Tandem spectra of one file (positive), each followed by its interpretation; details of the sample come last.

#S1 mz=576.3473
326.2043 [3015]
251.1523 [9550]
223.1512 [9999] [C6H19N6O3+]
212.1431 [1887] [C15H18N+]
211.1413 [3127] [C6H19N4O4+]
184.1449 [1577] [C9H18N3O+]
183.1522 [4506]
178.1320 [1831] [C10H16N3+]
116.0696 [1437]
110.0736 [3127]
C28H46N7O6+; most likely C28H45N7O6 as [M+H]+. No structure assigned. This scan alone may not settle the call. tR 3.0 min.
Candidates for C28H45N7O6 [M+H]+, with the chance of each: CC(C)CC(NC(=O)C1CCCN1C(=O)C(CC(C)C)NC(=O)C(N)Cc1cnc[nH]1)C(=O)N1CCCC1C(=O)O: 28%; CCC(C)C(NC(=O)C1CCCN1C(=O)C(NC(=O)C(N)Cc1cnc[nH]1)C(C)CC)C(=O)N1CCCC1C(=O)O (in silico): 3%; something else: 69%

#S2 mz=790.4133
790.4117 [3039] [C41H56N7O9+ (precursor)]
530.2968 [1553]
408.1867 [1050]
384.2288 [3318]
383.2279 [9999]
286.1749 [2290]
261.1183 [1609]
233.1285 [1955] [C13H17N2O2+]
229.1532 [5576] [C11H21N2O3+]
136.0820 [905]
[M+H]+ of C41H55N7O9; a weak lead is CCC(C)C(NC(=O)C1CCCN1C(=O)CNC(=O)C1CCCN1C(=O)C(Cc1ccccc1)NC(=O)C1CCCN1C(=O)C(N)Cc1ccc(O)cc1)C(=O)O or something close to it. tR 3.1 min.
Candidates for C41H55N7O9 [M+H]+, with the chance of each: CCC(C)C(NC(=O)C1CCCN1C(=O)CNC(=O)C1CCCN1C(=O)C(Cc1ccccc1)NC(=O)C1CCCN1C(=O)C(N)Cc1ccc(O)cc1)C(=O)O: 67%; something else: 33%

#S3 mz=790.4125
790.4163 [2361] [C41H56N7O9+ (precursor)]
530.2899 [1073]
384.2314 [3244]
383.2278 [9999]
286.1718 [3056] [C8H24N5O6+]
261.1235 [1515] [C14H17N2O3+]
245.1275 [1628] [C14H17N2O2+]
233.1293 [1503] [C13H17N2O2+]
229.1554 [5366] [C11H21N2O3+]
217.1327 [1313] [C13H17N2O+]
[M+H]+ of C41H55N7O9; a weak lead is CCC(C)C(NC(=O)C1CCCN1C(=O)CNC(=O)C1CCCN1C(=O)C(Cc1ccccc1)NC(=O)C1CCCN1C(=O)C(N)Cc1ccc(O)cc1)C(=O)O or something close to it. tR 3.1 min.
Candidates for C41H55N7O9 [M+H]+, with the chance of each: CCC(C)C(NC(=O)C1CCCN1C(=O)CNC(=O)C1CCCN1C(=O)C(Cc1ccccc1)NC(=O)C1CCCN1C(=O)C(N)Cc1ccc(O)cc1)C(=O)O: 60%; CC(C)CC(NC(=O)C1CCCN1C(=O)CNC(=O)C1CCCN1C(=O)C(Cc1ccccc1)NC(=O)C1CCCN1C(=O)C(N)Cc1ccc(O)cc1)C(=O)O (in silico): 3%; something else: 37%

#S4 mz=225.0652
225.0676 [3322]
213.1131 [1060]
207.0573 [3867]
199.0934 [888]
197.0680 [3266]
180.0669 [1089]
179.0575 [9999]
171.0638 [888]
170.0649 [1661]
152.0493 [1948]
Ion formula probably C13H9N2O2+. This scan alone may not settle the call. tR 3.2 min.

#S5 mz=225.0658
225.0654 [1008] [C13H9N2O2+ (precursor)]
208.0648 [632]
207.0550 [1435] [C13H7N2O+ loss of H2O]
197.0711 [923] [C12H9N2O+ loss of CO]
180.0599 [2068]
179.0595 [9999] [C12H7N2+ loss of CH2O2]
178.0260 [513]
170.1147 [496]
128.0466 [478]
84.9564 [461]
Likely phenazine-1-carboxylic acid, O=C(O)c1cccc2nc3ccccc3nc12 (C13H8N2O2, [M+H]+). This scan alone may not settle the call. tR 3.2 min.
Candidates for C13H8N2O2 [M+H]+, with the chance of each: phenazine-1-carboxylic acid, O=C(O)c1cccc2nc3ccccc3nc12: 86%; something else: 14%

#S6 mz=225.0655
225.0659 [1586] [C13H9N2O2+ (precursor)]
210.1185 [557]
207.0526 [3000]
197.0723 [871] [C12H9N2O+ loss of CO]
180.0614 [1485]
179.0610 [9999] [C12H7N2+ loss of CH2O2]
170.0569 [685]
153.0480 [785]
152.0530 [1899]
130.0382 [471]
Likely phenazine-1-carboxylic acid, O=C(O)c1cccc2nc3ccccc3nc12 (C13H8N2O2, [M+H]+). Class: Diazanaphthalenes. This scan alone may not settle the call. tR 3.3 min.
Candidates for C13H8N2O2 [M+H]+, with the chance of each: phenazine-1-carboxylic acid, O=C(O)c1cccc2nc3ccccc3nc12: 87%; something else: 13%

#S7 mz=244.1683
244.1703 [9999] [C16H22NO+ (precursor)]
242.1497 [870]
185.0804 [697]
184.0760 [677]
175.0652 [438]
172.0761 [2270] [C11H10NO+ loss of C5H12]
162.0586 [597]
160.0750 [525]
159.0694 [6327]
146.0598 [498] [C9H8NO+ loss of C7H14]
Likely HHQ, CCCCCCCc1cc(=O)c2ccccc2[nH]1 (C16H21NO, [M+H]+). Class: Quinolines and derivatives. tR 3.7 min.
Candidates for C16H21NO [M+H]+, with the chance of each: HHQ, CCCCCCCc1cc(=O)c2ccccc2[nH]1: 85%; something else: 15%

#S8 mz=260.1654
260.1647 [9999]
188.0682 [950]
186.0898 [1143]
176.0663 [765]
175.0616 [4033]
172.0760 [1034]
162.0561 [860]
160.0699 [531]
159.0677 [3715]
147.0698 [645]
Reads as calcium adduct ion (CaC15H26N+). tR 3.7 min.

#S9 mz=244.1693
244.1697 [9999] [C16H22NO+ (precursor)]
242.1556 [857]
185.0838 [474]
184.0736 [1389]
173.0776 [1033]
172.0756 [2400] [C11H10NO+ loss of C5H12]
160.0698 [442]
159.0679 [5283]
158.0593 [638] [C10H8NO+ loss of C6H14]
130.0650 [415] [C9H8N+]
Likely HHQ, CCCCCCCc1cc(=O)c2ccccc2[nH]1 (C16H21NO, [M+H]+). tR 3.8 min.
Candidates for C16H21NO [M+H]+, with the chance of each: HHQ, CCCCCCCc1cc(=O)c2ccccc2[nH]1: 85%; something else: 15%

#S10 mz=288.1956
288.1939 [7011] [C18H26NO2+ (precursor)]
286.1752 [1959]
271.1886 [2719]
270.1878 [9999] [C18H24NO+ loss of H2O]
198.0913 [2015]
184.0793 [1021]
175.0626 [937]
172.0757 [2961] [C11H10NO+]
160.0703 [1235]
159.0689 [5366]
Ion formula probably C18H26NO2+. This scan alone may not settle the call. tR 3.9 min.

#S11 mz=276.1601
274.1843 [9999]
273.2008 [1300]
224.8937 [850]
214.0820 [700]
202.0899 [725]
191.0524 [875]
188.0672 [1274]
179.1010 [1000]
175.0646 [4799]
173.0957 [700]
C16H22NO3+; most likely C16H21NO3 as [M+H]+. No structure assigned. Some main peaks are unassigned, so the spectrum may be mixed. tR 3.9 min.

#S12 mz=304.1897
287.1905 [4067]
286.1801 [9999] [C18H24NO2+ loss of H2O]
258.2071 [932]
212.1007 [961]
200.0730 [1130]
198.0906 [2231]
188.0654 [1780]
184.0746 [2795]
176.0745 [2317]
159.0663 [2287]
Ion formula probably C18H26NO3+. tR 4.0 min.

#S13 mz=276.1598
276.1567 [2773] [C16H22NO3+ (precursor)]
274.1841 [4516]
273.2084 [2368]
214.1199 [1184]
209.1590 [1308]
202.0848 [2242] [C12H12NO2+ loss of C4H10O]
188.0707 [1620] [C11H10NO2+ loss of C5H12O]
176.0623 [1651]
175.0633 [9999]
146.0658 [2492]
C16H22NO3+; most likely C16H21NO3 as [M+H]+. No structure assigned. tR 4.0 min.

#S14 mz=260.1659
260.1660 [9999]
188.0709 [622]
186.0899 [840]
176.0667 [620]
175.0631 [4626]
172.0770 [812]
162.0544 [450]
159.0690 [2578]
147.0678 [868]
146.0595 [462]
Reads as calcium adduct ion (CaC15H26N+). tR 4.0 min.

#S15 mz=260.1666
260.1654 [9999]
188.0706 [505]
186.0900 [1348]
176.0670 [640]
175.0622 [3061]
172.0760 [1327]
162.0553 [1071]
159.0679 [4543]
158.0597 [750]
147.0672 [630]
Reads as calcium adduct ion (CaC15H26N+). tR 4.0 min.

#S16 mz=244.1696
244.1686 [9999] [C16H22NO+ (precursor)]
201.0792 [180]
188.0679 [253]
186.0607 [456]
185.0836 [337]
175.0632 [298]
172.0748 [698] [C11H10NO+ loss of C5H12]
160.0729 [169]
159.0676 [4074]
130.0655 [253] [C9H8N+]
Ion formula probably C16H22NO+. This scan alone may not settle the call. tR 4.0 min.
Candidates for C16H21NO [M+H]+, with the chance of each: HHQ, CCCCCCCc1cc(=O)c2ccccc2[nH]1: 8%; 2-(5-methylhexyl)-1H-quinolin-4-one, CC(C)CCCCc1cc(=O)c2ccccc2[nH]1: 4%; something else: 88%

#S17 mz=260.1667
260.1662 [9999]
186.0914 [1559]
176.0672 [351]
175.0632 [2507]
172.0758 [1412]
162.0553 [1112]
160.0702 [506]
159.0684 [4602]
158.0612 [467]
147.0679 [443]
Reads as calcium adduct ion (CaC15H26N+). tR 4.1 min.

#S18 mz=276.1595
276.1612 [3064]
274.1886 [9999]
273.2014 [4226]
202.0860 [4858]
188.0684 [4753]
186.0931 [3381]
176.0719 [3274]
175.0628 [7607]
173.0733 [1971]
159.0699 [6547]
Ion formula probably C16H22NO3+. This scan alone may not settle the call. tR 4.1 min.

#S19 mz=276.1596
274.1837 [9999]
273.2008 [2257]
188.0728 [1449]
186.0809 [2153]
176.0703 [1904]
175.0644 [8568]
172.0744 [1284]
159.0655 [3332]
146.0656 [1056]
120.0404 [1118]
The ion is C16H22NO3+. Some main peaks are unassigned, so the spectrum may be mixed. tR 4.1 min.

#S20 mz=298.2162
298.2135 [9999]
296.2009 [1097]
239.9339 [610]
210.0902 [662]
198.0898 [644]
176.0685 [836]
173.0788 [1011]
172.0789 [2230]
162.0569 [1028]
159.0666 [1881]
The ion is C20H28NO+. tR 4.3 min.

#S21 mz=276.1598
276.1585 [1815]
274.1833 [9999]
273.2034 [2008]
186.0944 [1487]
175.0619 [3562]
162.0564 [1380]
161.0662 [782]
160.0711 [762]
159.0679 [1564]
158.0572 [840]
The ion is C16H22NO3+. This scan alone may not settle the call. Some main peaks are unassigned, so the spectrum may be mixed. tR 4.3 min.

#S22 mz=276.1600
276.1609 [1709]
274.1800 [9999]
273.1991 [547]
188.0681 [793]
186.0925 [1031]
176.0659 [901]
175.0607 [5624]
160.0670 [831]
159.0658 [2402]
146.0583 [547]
The ion is C16H22NO3+. This scan alone may not settle the call. Some main peaks are unassigned, so the spectrum may be mixed. tR 4.3 min.

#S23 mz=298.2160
298.2159 [9999] [C20H28NO+ (precursor)]
296.2034 [1177]
252.9306 [748]
194.9089 [748]
186.0595 [1121]
173.0783 [1644]
172.0762 [6147] [C11H10NO+]
160.0749 [822]
159.0693 [3645]
144.0385 [729]
C20H28NO+; most likely C20H27NO as [M+H]+. No structure assigned. Class: Quinolines and derivatives. tR 4.3 min.
Candidates for C20H27NO [M+H]+, with the chance of each: 2-[(Z)-undec-4-enyl]-1H-quinolin-4-one, CCCCCCC=CCCCc1cc(=O)c2ccccc2[nH]1: 21%; 2-undec-3-enyl-1H-quinolin-4-one, CCCCCCCC=CCCc1cc(=O)c2ccccc2[nH]1: 5%; something else: 74%

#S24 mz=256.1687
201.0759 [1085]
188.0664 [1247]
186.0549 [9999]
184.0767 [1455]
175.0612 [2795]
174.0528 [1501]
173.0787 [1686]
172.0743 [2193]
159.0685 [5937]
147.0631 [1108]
The ion is C17H22NO+. May be an in-source fragment. Some main peaks are unassigned, so the spectrum may be mixed. tR 4.3 min.

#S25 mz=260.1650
260.1646 [9999] [C16H22NO2+ (precursor)]
258.1481 [1360]
189.0748 [359]
188.0693 [1027] [C11H10NO2+ loss of C5H12]
187.0580 [384]
186.0549 [1742]
176.0662 [1025]
175.0630 [4348]
147.0684 [880]
146.0615 [673] [C9H8NO+]
C16H22NO2+; most likely C16H21NO2 as [M+H]+. No structure assigned. tR 4.4 min.
Candidates for C16H21NO2 [M+H]+, with the chance of each: 2-heptyl-3-hydroxy-4(1H)-Quinolone, CCCCCCCc1nc2ccccc2c(O)c1O: 38%; something else: 62%

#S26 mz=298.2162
298.2155 [9999] [C20H28NO+ (precursor)]
296.1924 [1588]
201.0706 [594]
185.0873 [539]
183.0609 [483]
174.0782 [566]
173.0767 [552]
172.0754 [5165] [C11H10NO+]
160.0748 [981]
159.0692 [5761]
Ion formula probably C20H28NO+. This scan alone may not settle the call. tR 4.4 min.
Candidates for C20H27NO [M+H]+, with the chance of each: 2-undec-3-enyl-1H-quinolin-4-one, CCCCCCCC=CCCc1cc(=O)c2ccccc2[nH]1: 5%; 2-[(Z)-undec-4-enyl]-1H-quinolin-4-one, CCCCCCC=CCCCc1cc(=O)c2ccccc2[nH]1: 4%; 2-dec-2-enyl-3-methyl-1H-quinolin-4-one, CCCCCCCC=CCc1[nH]c2ccccc2c(=O)c1C (in silico): 3%; something else: 88%

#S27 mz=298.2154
298.2132 [9999] [C20H28NO+ (precursor)]
296.1995 [1167]
210.0899 [806]
200.1035 [795]
186.0942 [837]
184.0724 [692]
183.0720 [1260]
173.0816 [2138]
172.0757 [7704] [C11H10NO+]
159.0661 [6249]
[M+H]+ of C20H27NO; a weak lead is CCCCCCCCC=CCc1cc(=O)c2ccccc2[nH]1 or something close to it. Class: Quinolines and derivatives. tR 4.4 min.
Candidates for C20H27NO [M+H]+, with the chance of each: CCCCCCCCC=CCc1cc(=O)c2ccccc2[nH]1: 50%; 2-[(E)-dec-1-enyl]-1-methylquinolin-4-one, CCCCCCCCC=Cc1cc(=O)c2ccccc2n1C: 6%; 2-octyl-1-prop-1-enylquinolin-4-one, CC=Cn1c(CCCCCCCC)cc(=O)c2ccccc21: 4%; something else: 40%

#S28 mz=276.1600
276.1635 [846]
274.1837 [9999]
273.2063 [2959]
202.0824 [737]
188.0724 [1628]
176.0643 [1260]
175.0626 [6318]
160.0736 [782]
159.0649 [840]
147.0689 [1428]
C16H22NO3+; most likely C16H21NO3 as [M+H]+. No structure assigned. Some main peaks are unassigned, so the spectrum may be mixed. tR 4.5 min.

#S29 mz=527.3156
527.3168 [3535] [C26H48NaO9+ (precursor)]
381.2558 [1850]
357.1888 [967]
350.2903 [773]
288.1925 [746]
270.1848 [9999]
258.1475 [690]
241.1101 [856]
211.1335 [1824] [C12H19O3+]
184.0824 [663]
[M+Na]+ of C26H48O9; a weak lead is Rha-C10-C10, CCCCCCCC(CC(=O)O)OC(=O)CC(CCCCCCC)OC1OC(C)C(O)C(O)C1O or something close to it. This scan alone may not settle the call. tR 4.5 min.
Candidates for C26H48O9 [M+Na]+, with the chance of each: Rha-C10-C10, CCCCCCCC(CC(=O)O)OC(=O)CC(CCCCCCC)OC1OC(C)C(O)C(O)C1O: 53%; something else: 47%

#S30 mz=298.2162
298.2177 [9999] [C20H28NO+ (precursor)]
296.1966 [1134]
212.0999 [622]
198.0868 [803]
188.0735 [551]
184.0795 [669]
173.0817 [803]
172.0756 [4653] [C11H10NO+]
160.0727 [1094]
159.0668 [4306]
C20H28NO+; most likely C20H27NO as [M+H]+. No structure assigned. This scan alone may not settle the call. tR 4.5 min.

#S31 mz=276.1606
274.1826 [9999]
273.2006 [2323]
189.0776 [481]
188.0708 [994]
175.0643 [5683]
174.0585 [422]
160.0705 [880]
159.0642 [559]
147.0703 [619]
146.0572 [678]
The ion is C16H22NO3+. This scan alone may not settle the call. Some main peaks are unassigned, so the spectrum may be mixed. tR 4.5 min.

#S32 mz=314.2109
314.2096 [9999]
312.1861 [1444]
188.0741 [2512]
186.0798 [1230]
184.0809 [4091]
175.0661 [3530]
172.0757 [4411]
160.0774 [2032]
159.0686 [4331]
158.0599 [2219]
The ion is C20H28NO2+. tR 4.5 min.

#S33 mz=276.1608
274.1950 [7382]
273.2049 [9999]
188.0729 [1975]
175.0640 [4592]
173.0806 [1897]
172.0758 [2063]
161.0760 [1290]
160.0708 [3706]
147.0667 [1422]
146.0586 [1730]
Ion formula probably C16H22NO3+. Some main peaks are unassigned, so the spectrum may be mixed. tR 4.6 min.

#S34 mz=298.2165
298.2177 [9999] [C20H28NO+ (precursor)]
296.2049 [613]
200.1070 [312] [C13H14NO+ loss of C7H14]
184.0763 [496] [C12H10NO+]
173.0836 [1056]
172.0769 [4216] [C11H10NO+]
160.0719 [762]
159.0694 [2944]
158.0618 [489] [C10H8NO+]
145.0490 [290]
[M+H]+ of C20H27NO; a weak lead is CCCCCCCCC=CCc1cc(=O)c2ccccc2[nH]1 or something close to it. Class: Quinolines and derivatives. tR 4.6 min.
Candidates for C20H27NO [M+H]+, with the chance of each: CCCCCCCCC=CCc1cc(=O)c2ccccc2[nH]1: 51%; 2-[(E)-dec-1-enyl]-1-methylquinolin-4-one, CCCCCCCCC=Cc1cc(=O)c2ccccc2n1C: 6%; 2-octyl-1-prop-1-enylquinolin-4-one, CC=Cn1c(CCCCCCCC)cc(=O)c2ccccc21: 4%; something else: 39%

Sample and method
Organism or sample type: Pseudomonas aeruginosa
Mass spectrometer: microTOF LC
Study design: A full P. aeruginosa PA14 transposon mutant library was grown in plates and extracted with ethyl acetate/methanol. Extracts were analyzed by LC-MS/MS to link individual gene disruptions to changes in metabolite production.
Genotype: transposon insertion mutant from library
Strain: PA14
Extract: ethyl acetate/methanol
Title: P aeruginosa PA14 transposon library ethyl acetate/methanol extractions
